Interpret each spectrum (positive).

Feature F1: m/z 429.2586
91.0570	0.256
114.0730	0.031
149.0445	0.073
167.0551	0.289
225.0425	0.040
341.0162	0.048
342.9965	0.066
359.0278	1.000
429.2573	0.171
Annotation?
Reads as siloxane background ion. Estimated probability 0.95. It comes off at 1202 s.

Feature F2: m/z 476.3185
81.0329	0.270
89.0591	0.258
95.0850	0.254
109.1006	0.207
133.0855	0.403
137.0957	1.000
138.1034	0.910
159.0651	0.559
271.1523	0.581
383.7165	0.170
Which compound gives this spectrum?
C24H46NO8+; most likely C24H42O8 as [M+NH4]+. No structure assigned. This scan alone may not settle the call. Estimated probability 0.89. It comes off at 1214 s.
Fragment ions: 271.1523 = C14H23O5+; 159.0651 = C7H11O4+; 137.0957 = C9H13O+; 133.0855 = C6H13O3+; 109.1006 = C8H13+; 95.0850 = C7H11+; 89.0591 = C4H9O2+; 81.0329 = C5H5O+

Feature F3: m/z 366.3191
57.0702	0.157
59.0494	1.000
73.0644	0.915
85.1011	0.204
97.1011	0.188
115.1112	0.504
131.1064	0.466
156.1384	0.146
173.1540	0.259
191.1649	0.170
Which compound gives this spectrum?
Ion formula probably C19H44NO5+. Class: Organooxygen compounds. Estimated probability 0.67. It comes off at 1216 s.
Fragment ions: 173.1540 = C10H21O2+; 156.1384 = C9H18NO+; 131.1064 = C7H15O2+; 115.1112 = C7H15O+; 97.1011 = C7H13+; 85.1011 = C6H13+; 73.0644 = C4H9O+; 59.0494 = C3H7O+; 57.0702 = C4H9+

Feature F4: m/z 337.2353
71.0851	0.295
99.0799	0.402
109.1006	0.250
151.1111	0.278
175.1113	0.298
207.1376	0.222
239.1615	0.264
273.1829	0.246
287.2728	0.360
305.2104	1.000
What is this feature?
C20H33O4+; most likely C20H32O4 as [M+H]+. No structure assigned. Estimated probability 0.84. It comes off at 1219 s.
Fragment ions: 305.2104 = C19H29O3+ (CH4O lost); 207.1376 = C13H19O2+; 175.1113 = C12H15O+; 151.1111 = C10H15O+; 109.1006 = C8H13+; 99.0799 = C6H11O+; 71.0851 = C5H11+

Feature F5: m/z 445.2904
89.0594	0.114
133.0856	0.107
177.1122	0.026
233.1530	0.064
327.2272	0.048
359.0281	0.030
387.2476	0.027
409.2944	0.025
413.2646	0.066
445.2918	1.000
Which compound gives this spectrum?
Ion formula probably C25H42NaO5+. Estimated probability 0.51. It comes off at 1220 s.
Fragment ions: 445.2918 = C25H42NaO5+ (precursor); 413.2646 = C24H38NaO4+ (CH4O lost); 409.2944 = C24H41O5+ (CHNa lost); 327.2272 = C20H32NaO2+; 233.1530 = C15H21O2+

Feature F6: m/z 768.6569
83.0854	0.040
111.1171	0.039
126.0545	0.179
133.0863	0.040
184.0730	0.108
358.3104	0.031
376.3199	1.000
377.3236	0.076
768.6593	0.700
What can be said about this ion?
Ion formula probably C48H86N3O4+. Estimated probability 0.57. It comes off at 1229 s.
Fragment ions: 768.6593 = C48H86N3O4+ (precursor); 376.3199 = C24H42NO2+; 184.0730 = C9H12O4+•; 126.0545 = C6H8NO2+; 83.0854 = C6H11+

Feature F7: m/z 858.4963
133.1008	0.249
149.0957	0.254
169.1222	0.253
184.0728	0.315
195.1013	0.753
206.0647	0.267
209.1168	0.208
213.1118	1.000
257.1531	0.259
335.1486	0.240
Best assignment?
Small ions: 169.1222 C10H17O2+, 149.0957 C10H13O+, 133.1008 C10H13+. Formula: undetermined. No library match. It comes off at 1244 s.

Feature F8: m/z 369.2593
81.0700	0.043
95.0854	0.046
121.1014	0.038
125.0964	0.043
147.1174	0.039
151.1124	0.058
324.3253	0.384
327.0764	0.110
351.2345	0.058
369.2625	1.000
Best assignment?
Small ions: 121.1014 C9H13+, 95.0854 C7H11+, 81.0700 C6H9+. Formula: undetermined. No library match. It comes off at 1245 s.

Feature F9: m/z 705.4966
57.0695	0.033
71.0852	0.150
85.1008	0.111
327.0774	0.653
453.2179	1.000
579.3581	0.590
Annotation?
Ion formula probably C45H70O4P+. Estimated probability 0.67. It comes off at 1251 s.
Ranked candidates for C45H69O4P [M+H]+: 0.09 tris(2-nonylphenyl) phosphate, CCCCCCCCCc1ccccc1OP(=O)(Oc1ccccc1CCCCCCCCC)Oc1ccccc1CCCCCCCCC; 0.07 tris[2-(7-methyloctyl)phenyl] phosphate, CC(C)CCCCCCc1ccccc1OP(=O)(Oc1ccccc1CCCCCCC(C)C)Oc1ccccc1CCCCCCC(C)C; 0.07 tris(4-nonylphenyl) phosphate, CCCCCCCCCc1ccc(OP(=O)(Oc2ccc(CCCCCCCCC)cc2)Oc2ccc(CCCCCCCCC)cc2)cc1; 0.04 CCCCCCC(C)(C)c1ccc(OP(=O)(Oc2ccc(C(C)(C)CCCCCC)cc2)Oc2ccc(C(C)(C)CCCCCC)cc2)cc1 (in silico); 0.73 other
Fragment ions: 579.3581 = C36H52O4P+; 453.2179 = C27H34O4P+; 327.0774 = C18H16O4P+; 85.1008 = C6H13+; 71.0852 = C5H11+

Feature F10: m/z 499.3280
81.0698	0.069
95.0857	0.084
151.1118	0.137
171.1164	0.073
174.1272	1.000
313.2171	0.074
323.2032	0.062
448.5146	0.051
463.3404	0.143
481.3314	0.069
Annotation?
Small ions: 174.1272 C12H16N+, 171.1164 C13H15+, 151.1118 C10H15O+, 95.0857 C7H11+, 81.0698 C6H9+. Formula: undetermined. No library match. It comes off at 1252 s.

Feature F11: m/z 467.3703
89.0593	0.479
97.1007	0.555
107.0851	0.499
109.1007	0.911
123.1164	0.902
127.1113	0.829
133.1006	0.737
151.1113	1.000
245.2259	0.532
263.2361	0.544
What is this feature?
C28H51O5+; most likely C28H50O5 as [M+H]+. No structure assigned. Estimated probability 0.73. It comes off at 1258 s.
Fragment ions: 263.2361 = C18H31O+; 245.2259 = C18H29+; 151.1113 = C10H15O+; 133.1006 = C10H13+; 127.1113 = C8H15O+; 123.1164 = C9H15+; 109.1007 = C8H13+; 107.0851 = C8H11+; 97.1007 = C7H13+

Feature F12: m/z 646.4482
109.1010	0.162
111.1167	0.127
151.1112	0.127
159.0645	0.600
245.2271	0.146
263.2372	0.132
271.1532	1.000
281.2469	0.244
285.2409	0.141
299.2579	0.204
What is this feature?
Small ions: 151.1112 C10H15O+, 111.1167 C8H15+, 109.1010 C8H13+. Formula: undetermined. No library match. It comes off at 1270 s.

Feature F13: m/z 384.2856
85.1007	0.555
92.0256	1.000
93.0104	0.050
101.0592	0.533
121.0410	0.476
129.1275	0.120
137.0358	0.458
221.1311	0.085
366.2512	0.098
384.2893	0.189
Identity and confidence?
Small ions: 129.1275 C8H17O+, 101.0592 C5H9O2+, 85.1007 C6H13+. Formula: undetermined. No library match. It comes off at 1271 s.

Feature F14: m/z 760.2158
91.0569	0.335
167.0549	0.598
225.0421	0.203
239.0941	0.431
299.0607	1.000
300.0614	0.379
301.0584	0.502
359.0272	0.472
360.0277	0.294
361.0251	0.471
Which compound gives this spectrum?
Reads as siloxane background ion. Estimated probability 0.95. It comes off at 1279 s.

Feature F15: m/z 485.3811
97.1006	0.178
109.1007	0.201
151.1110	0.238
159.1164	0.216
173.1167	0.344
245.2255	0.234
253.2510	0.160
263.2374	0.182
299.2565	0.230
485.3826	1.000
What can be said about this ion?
Ranked ion formulas (unconfirmed): C28H53O6+, score 0.88. The first would be C28H52O6 as [M+H]+. If C28H53O6+: main product ions: 299.2565 C18H35O3+, 253.2510 C17H33O+, 245.2255 C18H29+, 173.1167 C9H17O3+, 159.1164 C12H15+, 151.1110 C10H15O+, 109.1007 C8H13+, 97.1006 C7H13+. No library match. It comes off at 1285 s.

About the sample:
Source given for the study: environmental samples
Acquired on: LTQ Orbitrap Elite
Sample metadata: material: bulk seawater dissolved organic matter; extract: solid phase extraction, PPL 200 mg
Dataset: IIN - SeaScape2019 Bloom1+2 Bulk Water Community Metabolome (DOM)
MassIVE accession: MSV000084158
